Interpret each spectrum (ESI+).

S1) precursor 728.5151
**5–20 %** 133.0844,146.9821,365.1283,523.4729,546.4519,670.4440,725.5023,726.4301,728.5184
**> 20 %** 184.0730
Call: Ion formula probably C38H76NNaO8P+. Class: Glycerophospholipids. Another ion of the same compound would help confirm this. (p = 0.90). It comes off at 9.1 min.
Peak assignments: 146.9821 C2H5NaO4P+; 728.5184 precursor

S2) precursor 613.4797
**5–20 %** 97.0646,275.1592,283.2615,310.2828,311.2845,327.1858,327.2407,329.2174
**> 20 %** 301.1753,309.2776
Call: Ion formula probably C39H65O5+. A better scan would help confirm this. (p = 0.79). It comes off at 12.1 min.
Peak assignments: 97.0646 C6H9O+; 283.2615 C18H35O2+; 309.2776 C20H37O2+

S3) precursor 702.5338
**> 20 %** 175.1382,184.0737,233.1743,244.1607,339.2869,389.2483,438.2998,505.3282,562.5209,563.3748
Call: No annotation. It comes off at 10.0 min.

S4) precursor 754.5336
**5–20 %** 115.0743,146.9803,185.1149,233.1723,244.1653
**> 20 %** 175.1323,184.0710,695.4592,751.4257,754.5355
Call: Ion formula probably C42H77NO8P+. A better scan would help confirm this. It comes off at 9.7 min.

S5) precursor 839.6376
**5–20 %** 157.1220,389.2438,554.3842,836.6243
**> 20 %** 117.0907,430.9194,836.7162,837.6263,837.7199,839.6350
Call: Small ions: 157.1220 C9H17O2+, 117.0907 C6H13O2+. It comes off at 12.7 min.

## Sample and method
Source: Homo sapiens
Instrument: maXis
Study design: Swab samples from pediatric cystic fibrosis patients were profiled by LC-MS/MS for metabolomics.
Method: maXis LC-MS/MS
Clinical group: pediatric cystic fibrosis
Study: Pediatric CF samples
